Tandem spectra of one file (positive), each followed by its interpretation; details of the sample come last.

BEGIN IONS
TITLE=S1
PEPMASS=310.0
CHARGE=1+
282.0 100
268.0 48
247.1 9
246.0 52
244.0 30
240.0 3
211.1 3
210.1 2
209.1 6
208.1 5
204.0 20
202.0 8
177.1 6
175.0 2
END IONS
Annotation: Reads as inorganic or metal-containing ion. A better scan would help confirm this. (p = 0.78). Retention time: 5.8 min. CE 35.

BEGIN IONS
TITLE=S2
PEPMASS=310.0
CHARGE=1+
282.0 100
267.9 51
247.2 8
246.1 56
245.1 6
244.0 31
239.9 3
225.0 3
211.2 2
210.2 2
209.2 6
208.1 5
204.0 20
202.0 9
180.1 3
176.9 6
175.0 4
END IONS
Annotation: Reads as inorganic or metal-containing ion. A better scan would help confirm this. (p = 0.78). Retention time: 5.9 min. CE 35.

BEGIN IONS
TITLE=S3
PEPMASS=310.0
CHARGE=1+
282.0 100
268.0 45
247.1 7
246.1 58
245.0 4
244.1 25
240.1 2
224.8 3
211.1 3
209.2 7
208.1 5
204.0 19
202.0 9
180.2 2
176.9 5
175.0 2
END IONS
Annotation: Reads as inorganic or metal-containing ion. A better scan would help confirm this. (p = 0.78). Retention time: 5.9 min. CE 35.

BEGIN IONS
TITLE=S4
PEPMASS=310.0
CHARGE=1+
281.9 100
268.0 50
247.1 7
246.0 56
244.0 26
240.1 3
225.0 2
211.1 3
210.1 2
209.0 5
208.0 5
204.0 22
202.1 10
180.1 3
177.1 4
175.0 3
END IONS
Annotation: Reads as inorganic or metal-containing ion. A better scan would help confirm this. (p = 0.78). Retention time: 5.9 min. CE 35.

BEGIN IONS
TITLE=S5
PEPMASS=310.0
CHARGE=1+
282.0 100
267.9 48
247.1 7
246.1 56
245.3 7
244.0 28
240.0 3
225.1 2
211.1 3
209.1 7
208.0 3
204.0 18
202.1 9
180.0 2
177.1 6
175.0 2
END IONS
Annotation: Reads as inorganic or metal-containing ion. (p = 0.80). Retention time: 6.0 min. CE 35.

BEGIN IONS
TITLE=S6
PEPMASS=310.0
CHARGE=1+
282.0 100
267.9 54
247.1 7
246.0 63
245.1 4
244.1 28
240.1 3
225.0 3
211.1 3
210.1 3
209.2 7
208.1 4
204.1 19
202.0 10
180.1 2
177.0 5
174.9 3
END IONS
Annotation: Reads as inorganic or metal-containing ion. A better scan would help confirm this. (p = 0.78). Retention time: 6.0 min. CE 35.

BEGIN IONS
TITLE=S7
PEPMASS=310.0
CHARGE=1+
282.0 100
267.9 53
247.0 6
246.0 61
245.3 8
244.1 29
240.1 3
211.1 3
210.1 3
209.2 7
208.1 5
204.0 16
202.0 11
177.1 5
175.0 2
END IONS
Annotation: Reads as inorganic or metal-containing ion. A better scan would help confirm this. (p = 0.78). Retention time: 6.0 min. CE 35.

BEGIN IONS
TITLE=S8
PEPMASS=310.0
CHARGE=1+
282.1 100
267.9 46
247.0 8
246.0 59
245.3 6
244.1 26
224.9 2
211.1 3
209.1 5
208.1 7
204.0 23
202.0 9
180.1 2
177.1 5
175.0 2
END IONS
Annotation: Reads as inorganic or metal-containing ion. A better scan would help confirm this. (p = 0.78). Retention time: 6.1 min. CE 35.

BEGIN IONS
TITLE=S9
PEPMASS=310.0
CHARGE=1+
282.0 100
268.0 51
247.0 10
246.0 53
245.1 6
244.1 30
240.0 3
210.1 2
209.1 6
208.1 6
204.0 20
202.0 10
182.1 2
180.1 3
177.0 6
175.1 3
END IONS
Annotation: Reads as inorganic or metal-containing ion. A better scan would help confirm this. (p = 0.78). Retention time: 6.1 min. CE 35.

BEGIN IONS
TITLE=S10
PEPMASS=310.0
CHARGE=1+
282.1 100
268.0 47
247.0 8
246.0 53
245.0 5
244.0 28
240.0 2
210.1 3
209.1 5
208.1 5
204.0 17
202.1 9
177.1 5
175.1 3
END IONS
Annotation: Reads as inorganic or metal-containing ion. A better scan would help confirm this. (p = 0.78). Retention time: 6.1 min. CE 35.

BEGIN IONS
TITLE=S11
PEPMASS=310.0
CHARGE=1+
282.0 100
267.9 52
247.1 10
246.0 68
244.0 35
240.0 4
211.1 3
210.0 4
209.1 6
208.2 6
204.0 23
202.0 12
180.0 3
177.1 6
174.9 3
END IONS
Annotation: Reads as inorganic or metal-containing ion. A better scan would help confirm this. (p = 0.78). Retention time: 6.1 min. CE 35.

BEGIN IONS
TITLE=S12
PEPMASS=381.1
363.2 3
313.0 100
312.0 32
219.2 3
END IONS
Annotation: Reads as inorganic or metal-containing ion. A better scan would help confirm this. (p = 0.78). Retention time: 6.4 min. CE 35.

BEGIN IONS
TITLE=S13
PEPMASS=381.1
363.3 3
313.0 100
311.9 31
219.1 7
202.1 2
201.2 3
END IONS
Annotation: Reads as inorganic or metal-containing ion. A better scan would help confirm this. (p = 0.78). Retention time: 6.4 min. CE 35.

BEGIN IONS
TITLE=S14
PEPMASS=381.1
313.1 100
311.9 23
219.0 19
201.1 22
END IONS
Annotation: Reads as inorganic or metal-containing ion. A better scan would help confirm this. (p = 0.78). Retention time: 6.4 min. CE 35.

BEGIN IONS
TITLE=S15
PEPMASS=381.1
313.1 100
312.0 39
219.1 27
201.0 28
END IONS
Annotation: Reads as inorganic or metal-containing ion. A better scan would help confirm this. (p = 0.78). Retention time: 6.5 min. CE 35.

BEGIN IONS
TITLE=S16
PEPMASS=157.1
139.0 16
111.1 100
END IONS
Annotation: Ion formula probably C7H13N2O2+. Retention time: 6.5 min. CE 35.

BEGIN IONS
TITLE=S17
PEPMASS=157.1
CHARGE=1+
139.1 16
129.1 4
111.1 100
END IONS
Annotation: Ion formula probably C7H13N2O2+. (p = 0.85). Retention time: 6.5 min. CE 35.

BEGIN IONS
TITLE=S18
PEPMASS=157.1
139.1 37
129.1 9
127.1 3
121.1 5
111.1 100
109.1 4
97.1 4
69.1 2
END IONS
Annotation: Ion formula probably C7H13N2O2+. A better scan would help confirm this. Retention time: 6.6 min. CE 35.

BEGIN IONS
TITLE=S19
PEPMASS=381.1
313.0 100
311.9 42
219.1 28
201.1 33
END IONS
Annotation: Reads as inorganic or metal-containing ion. A better scan would help confirm this. (p = 0.78). Retention time: 6.6 min. CE 35.

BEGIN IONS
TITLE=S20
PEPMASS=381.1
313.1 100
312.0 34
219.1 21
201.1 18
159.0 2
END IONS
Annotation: Reads as inorganic or metal-containing ion. A better scan would help confirm this. (p = 0.78). Retention time: 6.6 min. CE 35.

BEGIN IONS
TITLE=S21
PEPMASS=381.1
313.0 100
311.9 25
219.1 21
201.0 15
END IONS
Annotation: Reads as inorganic or metal-containing ion. A better scan would help confirm this. (p = 0.78). Retention time: 6.7 min. CE 35.

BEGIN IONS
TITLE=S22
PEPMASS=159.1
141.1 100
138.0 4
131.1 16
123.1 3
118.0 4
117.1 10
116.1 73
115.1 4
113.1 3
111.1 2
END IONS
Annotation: Ion formula probably C7H15N2O2+. The call may need more than this one scan. Retention time: 7.2 min. CE 35.

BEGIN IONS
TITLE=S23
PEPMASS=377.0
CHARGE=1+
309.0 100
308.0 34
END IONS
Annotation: Reads as inorganic or metal-containing ion. A better scan would help confirm this. (p = 0.78). Retention time: 7.4 min. CE 35.

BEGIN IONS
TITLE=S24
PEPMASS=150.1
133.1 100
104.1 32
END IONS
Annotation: Ion formula probably C5H12NO2S+. A better scan would help confirm this. Retention time: 7.6 min. CE 35.

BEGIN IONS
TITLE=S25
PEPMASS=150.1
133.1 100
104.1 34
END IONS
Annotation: Ion formula probably C5H12NO2S+. (p = 0.72). Retention time: 7.7 min. CE 35.

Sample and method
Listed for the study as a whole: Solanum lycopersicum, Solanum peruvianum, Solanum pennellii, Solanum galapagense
MS platform: LTQ-FT (Thermo Fisher Scientific)
Run details: tissue: fruit; organism: Solanum pimpinellifolium; cultivar: LA1589
Dataset: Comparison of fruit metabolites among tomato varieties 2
